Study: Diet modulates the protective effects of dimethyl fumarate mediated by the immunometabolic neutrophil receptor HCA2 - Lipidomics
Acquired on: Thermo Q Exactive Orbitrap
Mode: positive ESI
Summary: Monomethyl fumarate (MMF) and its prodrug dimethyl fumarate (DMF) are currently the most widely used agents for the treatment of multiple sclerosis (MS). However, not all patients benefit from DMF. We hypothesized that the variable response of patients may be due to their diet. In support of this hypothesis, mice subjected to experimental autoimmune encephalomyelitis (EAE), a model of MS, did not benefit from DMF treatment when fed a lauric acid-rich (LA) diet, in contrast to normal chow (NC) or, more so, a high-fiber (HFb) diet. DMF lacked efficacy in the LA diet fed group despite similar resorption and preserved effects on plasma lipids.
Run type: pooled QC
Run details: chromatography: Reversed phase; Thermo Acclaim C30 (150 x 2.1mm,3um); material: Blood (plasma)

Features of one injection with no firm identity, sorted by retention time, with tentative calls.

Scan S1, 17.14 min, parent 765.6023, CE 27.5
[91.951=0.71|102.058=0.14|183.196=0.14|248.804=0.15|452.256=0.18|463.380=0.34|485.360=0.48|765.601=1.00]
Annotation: Composition C47H82NaO6+; not identified further. Another ion of the same compound would help confirm this.

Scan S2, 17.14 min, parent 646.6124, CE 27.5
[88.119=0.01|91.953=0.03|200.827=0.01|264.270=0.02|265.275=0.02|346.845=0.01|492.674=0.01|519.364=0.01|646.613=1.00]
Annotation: Composition C40H81NNaO3+; not identified further. Another ion of the same compound would help confirm this.

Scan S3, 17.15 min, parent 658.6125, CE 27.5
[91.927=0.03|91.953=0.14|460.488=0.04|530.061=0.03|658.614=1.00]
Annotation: Ion formula probably C41H81NNaO3+. Another ion of the same compound would help confirm this.

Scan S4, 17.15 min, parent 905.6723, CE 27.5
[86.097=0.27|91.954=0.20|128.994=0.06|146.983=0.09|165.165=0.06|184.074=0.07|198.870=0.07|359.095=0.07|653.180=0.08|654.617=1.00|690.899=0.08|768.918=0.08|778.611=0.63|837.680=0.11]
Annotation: Small ions: 165.165 C12H21+, 86.097 C5H12N+.

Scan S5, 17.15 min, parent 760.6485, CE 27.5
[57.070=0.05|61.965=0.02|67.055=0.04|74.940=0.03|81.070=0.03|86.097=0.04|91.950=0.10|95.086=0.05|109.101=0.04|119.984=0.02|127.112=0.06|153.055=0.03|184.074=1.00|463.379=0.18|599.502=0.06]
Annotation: Small ions: 95.086 C7H11+, 57.070 C4H9+.

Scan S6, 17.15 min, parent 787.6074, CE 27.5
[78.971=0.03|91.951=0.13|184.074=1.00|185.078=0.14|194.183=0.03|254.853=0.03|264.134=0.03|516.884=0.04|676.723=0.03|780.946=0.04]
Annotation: Composition C44H85NO8P+; not identified further. Class: Glycerophospholipids. The selected precursor is its M+1 isotope peak.

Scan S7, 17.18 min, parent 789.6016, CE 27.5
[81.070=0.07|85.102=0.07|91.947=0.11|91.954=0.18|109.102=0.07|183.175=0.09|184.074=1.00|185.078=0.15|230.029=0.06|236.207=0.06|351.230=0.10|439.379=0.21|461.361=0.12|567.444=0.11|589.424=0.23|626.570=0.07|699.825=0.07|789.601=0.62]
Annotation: Small ions: 109.102 C8H13+, 85.102 C6H13+, 81.070 C6H9+.

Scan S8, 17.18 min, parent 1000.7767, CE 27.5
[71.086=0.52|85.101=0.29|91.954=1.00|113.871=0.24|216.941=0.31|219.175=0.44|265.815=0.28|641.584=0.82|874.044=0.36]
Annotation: Small ions: 85.101 C6H13+, 71.086 C5H11+.

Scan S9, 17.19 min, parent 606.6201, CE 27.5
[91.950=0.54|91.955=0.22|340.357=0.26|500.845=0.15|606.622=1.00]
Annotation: Ion formula probably C40H80NO2+. Another ion of the same compound would help confirm this.

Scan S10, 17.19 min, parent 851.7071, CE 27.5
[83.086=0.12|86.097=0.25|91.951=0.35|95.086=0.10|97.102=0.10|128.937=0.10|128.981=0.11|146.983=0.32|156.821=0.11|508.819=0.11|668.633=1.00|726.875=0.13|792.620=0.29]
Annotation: Small ions: 97.102 C7H13+, 95.086 C7H11+, 86.097 C5H12N+, 83.086 C6H11+. Possible markers: 86.097 (leucine or isoleucine immonium).

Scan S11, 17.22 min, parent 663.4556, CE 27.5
[91.950=0.32|262.122=0.12|294.181=0.15|342.353=0.10|439.202=0.34 C26H32O4P+|495.267=1.00 C30H40O4P+ loss of C12H24|551.329=0.43 C34H48O4P+ loss of C8H16]
Annotation: [M+H]+ of C42H63O4P, probably Tris(2,4-di-tert-butylphenyl)phosphate, CC(C)(C)c1ccc(OP(=O)(Oc2ccc(C(C)(C)C)cc2C(C)(C)C)Oc2ccc(C(C)(C)C)cc2C(C)(C)C)c(C(C)(C)C)c1.
Possible structures for C42H63O4P [M+H]+ (probability): 0.76 Tris(2,4-di-tert-butylphenyl)phosphate, CC(C)(C)c1ccc(OP(=O)(Oc2ccc(C(C)(C)C)cc2C(C)(C)C)Oc2ccc(C(C)(C)C)cc2C(C)(C)C)c(C(C)(C)C)c1; 0.04 tris(3,5-ditert-butylphenyl) phosphate, CC(C)(C)c1cc(OP(=O)(Oc2cc(C(C)(C)C)cc(C(C)(C)C)c2)Oc2cc(C(C)(C)C)cc(C(C)(C)C)c2)cc(C(C)(C)C)c1; 0.20 other

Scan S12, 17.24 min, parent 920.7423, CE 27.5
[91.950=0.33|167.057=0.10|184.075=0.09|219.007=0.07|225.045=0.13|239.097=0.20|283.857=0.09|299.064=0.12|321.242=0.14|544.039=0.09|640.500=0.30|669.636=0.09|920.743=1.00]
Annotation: Ion formula probably C57H100NaO7+. The selected precursor is its M+1 isotope peak.

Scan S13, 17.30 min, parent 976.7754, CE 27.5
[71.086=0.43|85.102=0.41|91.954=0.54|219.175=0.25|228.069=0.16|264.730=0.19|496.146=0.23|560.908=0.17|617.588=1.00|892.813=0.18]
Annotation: Small ions: 85.102 C6H13+, 71.086 C5H11+.

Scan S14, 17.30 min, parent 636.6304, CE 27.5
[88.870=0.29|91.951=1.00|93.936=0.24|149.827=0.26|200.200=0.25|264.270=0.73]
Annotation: Ion formula probably C41H82NO3+. Much of the strong signal is not assigned to this ion.

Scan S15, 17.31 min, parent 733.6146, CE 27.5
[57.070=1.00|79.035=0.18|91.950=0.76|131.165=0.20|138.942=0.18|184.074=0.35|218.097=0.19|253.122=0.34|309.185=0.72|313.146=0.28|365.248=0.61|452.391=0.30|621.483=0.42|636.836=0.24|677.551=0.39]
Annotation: Losses from the precursor: C4H8 to 677.551. Small ions: 57.070 C4H9+.

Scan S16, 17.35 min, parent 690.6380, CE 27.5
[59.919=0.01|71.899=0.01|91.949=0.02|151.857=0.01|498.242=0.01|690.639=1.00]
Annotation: Composition C42H85NNaO4+; not identified further. Another ion of the same compound would help confirm this.

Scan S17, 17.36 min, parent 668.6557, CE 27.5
[56.050=0.05 C3H6N+|57.070=0.07 C4H9+|60.045=1.00 C2H6NO+|71.086=0.07 C5H11+|81.070=0.05 C6H9+|83.086=0.05 C6H11+|85.101=0.05 C6H13+|95.086=0.06 C7H11+|97.102=0.05 C7H13+|252.269=0.08 C17H34N+|264.269=0.51 C18H34N+|265.252=0.17 C18H33O+|282.280=0.74 C18H36NO+|300.290=0.71 C18H38NO2+|318.301=0.22 C18H40NO3+|368.390=0.21 C24H50NO+|632.637=0.15 C42H82NO2+ loss of 2 H2O|650.647=0.68 C42H84NO3+ loss of H2O]
Annotation: Tentatively the lipid Cer 42:0;O3 (C42H85NO4, [M+H]+).

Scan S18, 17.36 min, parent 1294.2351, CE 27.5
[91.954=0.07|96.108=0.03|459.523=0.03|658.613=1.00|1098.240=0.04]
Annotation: Ion formula probably C82H162N2NaO6+. Another ion of the same compound would help confirm this. Much of the strong signal is not assigned to this ion.

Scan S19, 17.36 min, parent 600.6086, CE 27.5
[91.949=0.04|91.954=0.02|264.241=0.04|264.269=1.00 C18H34N+]
Annotation: Ion formula probably C41H78NO+. Another ion of the same compound would help confirm this.

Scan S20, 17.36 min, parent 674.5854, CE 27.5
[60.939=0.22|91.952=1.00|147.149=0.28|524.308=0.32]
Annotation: Composition C41H81KNO3+; not identified further. Another ion of the same compound would help confirm this. Much of the strong signal is not assigned to this ion.

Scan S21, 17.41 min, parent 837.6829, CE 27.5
[62.940=0.08|86.097=0.27 C5H12N+|91.879=0.08|91.948=0.14|91.954=0.21|114.891=0.09|146.982=0.16 C2H5NaO4P+|184.075=0.16|395.205=0.08|654.618=1.00|778.603=0.25|837.682=0.23 C47H95N2NaO6P+ (precursor)]
Annotation: Probably SM 42:1;O2, C47H95N2O6P, as [M+Na]+.

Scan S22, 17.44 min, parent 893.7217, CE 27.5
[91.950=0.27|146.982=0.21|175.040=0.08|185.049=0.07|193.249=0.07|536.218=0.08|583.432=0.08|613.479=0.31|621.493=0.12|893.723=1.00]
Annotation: Composition C55H98NaO7+; not identified further. This scan alone may not settle the call.

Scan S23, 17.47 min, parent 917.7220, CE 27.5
[81.070=0.05 C6H9+|91.953=0.17|95.086=0.04 C7H11+|101.969=0.06|120.996=0.03|319.225=0.51 C18H32NaO3+|460.468=0.04|637.481=0.54|893.399=0.04|917.724=1.00 C57H98NaO7+ (precursor)]
Annotation: C57H98NaO7+; most likely C57H98O7 as [M+Na]+. No structure assigned. Class: Glycerolipids.

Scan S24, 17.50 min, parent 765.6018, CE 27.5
[57.070=0.08 C4H9+|71.086=0.08 C5H11+|81.070=0.04 C6H9+|85.066=0.05|85.102=0.04 C6H13+|91.954=0.11|95.086=0.15 C7H11+|109.102=0.09 C8H13+|133.101=0.04 C10H13+|183.175=0.16 C12H23O+|257.211=0.18 C15H29O3+|327.228=0.07|439.379=0.33|461.362=0.23|543.440=0.12|565.424=0.47 C35H58NaO4+|683.941=0.04|765.603=1.00 C47H82NaO6+ (precursor)]
Annotation: Ion formula probably C47H82NaO6+.

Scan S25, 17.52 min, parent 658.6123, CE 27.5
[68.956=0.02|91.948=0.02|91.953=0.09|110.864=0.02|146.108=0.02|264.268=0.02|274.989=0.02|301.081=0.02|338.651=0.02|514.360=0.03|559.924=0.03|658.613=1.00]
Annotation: Likely inorganic or metal-containing ion.
